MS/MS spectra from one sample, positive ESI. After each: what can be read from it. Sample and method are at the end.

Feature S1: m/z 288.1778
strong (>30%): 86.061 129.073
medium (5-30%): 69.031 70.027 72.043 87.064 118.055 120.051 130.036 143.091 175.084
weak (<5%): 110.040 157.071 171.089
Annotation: Reads as magnesium adduct ion (MgC11H26N3O4+). Retention 2.3 min.

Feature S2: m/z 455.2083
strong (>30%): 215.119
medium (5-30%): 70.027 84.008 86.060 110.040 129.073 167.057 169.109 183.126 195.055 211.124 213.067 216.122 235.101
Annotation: Small ions: 86.060 C4H8NO+, 84.008 C3H2NO2+. Retention 2.4 min.

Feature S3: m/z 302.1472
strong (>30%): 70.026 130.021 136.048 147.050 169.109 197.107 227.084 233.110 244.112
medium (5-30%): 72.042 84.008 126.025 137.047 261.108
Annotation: Small ions: 84.008 C3H2NO2+. Retention 2.4 min.

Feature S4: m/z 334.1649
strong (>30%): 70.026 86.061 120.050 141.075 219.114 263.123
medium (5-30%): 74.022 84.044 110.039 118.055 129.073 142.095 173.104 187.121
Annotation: Small ions: 84.044 C4H6NO+. Retention 2.4 min.

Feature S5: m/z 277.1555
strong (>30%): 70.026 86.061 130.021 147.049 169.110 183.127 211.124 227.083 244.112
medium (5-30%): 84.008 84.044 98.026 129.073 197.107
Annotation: Small ions: 84.044 C4H6NO+, 84.008 C3H2NO2+. Often a marker: 84.044 (glutamate or glutamine fragment); isomers are possible. Retention 2.6 min.

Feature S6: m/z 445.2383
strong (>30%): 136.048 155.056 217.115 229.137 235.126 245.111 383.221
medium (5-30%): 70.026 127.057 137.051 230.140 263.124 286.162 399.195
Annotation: Reads as magnesium adduct ion (MgC17H38N2O8Na+). Retention 3.4 min.

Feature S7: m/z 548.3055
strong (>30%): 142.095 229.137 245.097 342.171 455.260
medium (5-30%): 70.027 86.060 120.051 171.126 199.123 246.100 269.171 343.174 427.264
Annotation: Small ions: 86.060 C4H8NO+. Retention 3.4 min.

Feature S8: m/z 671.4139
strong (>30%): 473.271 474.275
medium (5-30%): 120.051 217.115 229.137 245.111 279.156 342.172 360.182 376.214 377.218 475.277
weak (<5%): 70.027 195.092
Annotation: Ion formula probably C35H55N6O7+. This spectrum alone may not be enough to confirm it. Retention 3.5 min.

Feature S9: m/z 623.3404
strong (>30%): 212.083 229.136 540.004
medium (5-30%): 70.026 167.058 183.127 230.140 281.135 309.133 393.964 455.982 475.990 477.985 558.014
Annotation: Unknown. Retention 3.5 min.

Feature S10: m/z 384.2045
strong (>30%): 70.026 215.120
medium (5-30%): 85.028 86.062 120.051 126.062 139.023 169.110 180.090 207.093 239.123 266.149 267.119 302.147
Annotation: Small ions: 85.028 C4H5O2+. Retention 3.5 min.

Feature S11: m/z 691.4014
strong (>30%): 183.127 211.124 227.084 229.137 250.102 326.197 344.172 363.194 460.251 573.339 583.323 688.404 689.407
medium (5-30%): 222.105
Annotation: No confident match or formula. Retention 3.8 min.

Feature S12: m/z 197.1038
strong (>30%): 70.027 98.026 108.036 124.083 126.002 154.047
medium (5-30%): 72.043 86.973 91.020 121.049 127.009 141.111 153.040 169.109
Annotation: Precursor loses CO to 169.109. Retention 4.0 min.

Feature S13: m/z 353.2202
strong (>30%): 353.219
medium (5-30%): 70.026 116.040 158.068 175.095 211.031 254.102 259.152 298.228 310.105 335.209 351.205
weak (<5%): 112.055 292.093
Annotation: Precursor loses H2O to 335.209. Retention 4.1 min.

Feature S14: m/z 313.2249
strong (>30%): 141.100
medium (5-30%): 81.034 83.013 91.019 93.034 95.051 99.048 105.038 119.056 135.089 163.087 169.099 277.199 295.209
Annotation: Small ions: 83.013 C4H3O2+, 81.034 C5H5O+. Retention 4.1 min.

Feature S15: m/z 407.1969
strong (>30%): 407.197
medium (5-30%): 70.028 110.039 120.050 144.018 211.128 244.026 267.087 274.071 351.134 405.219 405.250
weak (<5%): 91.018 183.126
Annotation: Precursor loses C4H8 to 351.134. Retention 4.2 min.

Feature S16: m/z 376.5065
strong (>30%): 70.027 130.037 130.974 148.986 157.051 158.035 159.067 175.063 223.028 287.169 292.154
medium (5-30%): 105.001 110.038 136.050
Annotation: Likely inorganic or metal-containing ion. This scan alone may not settle the call. Retention 4.4 min.

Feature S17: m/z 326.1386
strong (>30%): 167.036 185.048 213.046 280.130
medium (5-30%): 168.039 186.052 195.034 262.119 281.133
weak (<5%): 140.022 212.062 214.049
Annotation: C19H20NO4+; most likely C19H19NO4 as [M+H]+. No structure assigned. Retention 4.6 min.

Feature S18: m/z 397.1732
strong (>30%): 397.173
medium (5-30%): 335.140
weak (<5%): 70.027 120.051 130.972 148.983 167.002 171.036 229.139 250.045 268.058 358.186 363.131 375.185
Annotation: Ion formula probably C20H26N2NaO5+. This scan alone may not settle the call. Retention 4.6 min.

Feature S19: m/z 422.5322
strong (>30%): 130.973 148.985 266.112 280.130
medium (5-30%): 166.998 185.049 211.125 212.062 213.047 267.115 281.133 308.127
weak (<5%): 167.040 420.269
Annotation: Likely inorganic or metal-containing ion. This scan alone may not settle the call. Retention 4.7 min.

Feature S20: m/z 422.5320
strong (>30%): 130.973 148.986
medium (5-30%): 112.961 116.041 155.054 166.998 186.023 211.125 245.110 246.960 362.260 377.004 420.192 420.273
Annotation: Likely inorganic or metal-containing ion. Retention 5.4 min.

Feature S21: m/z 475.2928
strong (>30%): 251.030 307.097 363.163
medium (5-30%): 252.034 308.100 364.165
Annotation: Ion formula probably C26H35N8O+. Another ion of the same compound would help confirm this. Much of the strong signal is not assigned to this ion. Retention 5.7 min.

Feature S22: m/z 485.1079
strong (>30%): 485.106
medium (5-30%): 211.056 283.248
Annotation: Likely siloxane background ion. This scan alone may not settle the call. Retention 5.8 min.

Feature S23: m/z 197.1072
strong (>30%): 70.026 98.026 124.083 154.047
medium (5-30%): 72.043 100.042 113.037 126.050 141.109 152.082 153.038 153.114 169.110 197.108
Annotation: Unknown. Retention 6.0 min.

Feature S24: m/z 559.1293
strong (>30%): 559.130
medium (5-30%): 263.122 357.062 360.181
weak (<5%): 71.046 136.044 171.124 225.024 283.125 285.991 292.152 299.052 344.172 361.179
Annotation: Ion formula probably C26H25ClN6NaO3S+. This scan alone may not settle the call. Retention 6.2 min.
Structure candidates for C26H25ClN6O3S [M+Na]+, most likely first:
N#CCCN(C1CCCC1)S(=O)(=O)c1ccc(Nc2ncc3c(n2)-c2ccc(Cl)cc2NC(=O)C3)cc1: 0.08
[C-]#[N+]CCN(C1CCCC1)S(=O)(=O)c1ccc(Nc2ncc3c(n2)-c2ccc(Cl)cc2NC(=O)C3)cc1: 0.03
something else: 0.89

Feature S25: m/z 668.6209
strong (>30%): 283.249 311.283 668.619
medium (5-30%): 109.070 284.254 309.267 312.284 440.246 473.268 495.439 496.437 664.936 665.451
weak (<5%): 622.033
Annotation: Ion formula probably C41H82NO5+. This scan alone may not settle the call. Retention 6.7 min.

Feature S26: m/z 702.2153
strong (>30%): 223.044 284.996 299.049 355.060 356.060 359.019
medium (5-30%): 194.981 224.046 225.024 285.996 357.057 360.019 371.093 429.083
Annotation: Ranked ion formulas (unconfirmed): C32H36N3O15+ (92% of fragment height). Retention 6.9 min.

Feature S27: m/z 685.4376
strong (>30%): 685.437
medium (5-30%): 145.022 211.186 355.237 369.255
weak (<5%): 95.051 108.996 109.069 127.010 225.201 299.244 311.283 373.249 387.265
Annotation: Ion formula probably C37H67O7P2+. This scan alone may not settle the call. Retention 7.0 min.

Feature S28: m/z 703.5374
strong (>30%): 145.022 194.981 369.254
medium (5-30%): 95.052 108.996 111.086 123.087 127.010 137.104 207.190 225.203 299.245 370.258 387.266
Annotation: Not annotated. Retention 7.2 min.

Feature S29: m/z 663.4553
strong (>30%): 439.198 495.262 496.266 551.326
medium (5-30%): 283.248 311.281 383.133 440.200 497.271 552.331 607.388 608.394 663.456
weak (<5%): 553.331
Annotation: Composition C42H64O4P+; not identified further. This scan alone may not settle the call. Retention 7.3 min.

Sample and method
Source given for the study: Skin microbe isolates
MS platform: impact HD
Study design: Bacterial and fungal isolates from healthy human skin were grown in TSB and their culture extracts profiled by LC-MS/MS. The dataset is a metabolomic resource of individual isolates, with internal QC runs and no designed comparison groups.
Extract: SPE HLB, 100% MeOH elution
Medium: TSB
Material: culture extract of skin isolate
Setting: human skin isolate
Project: Human Skin Microbiome Isolates
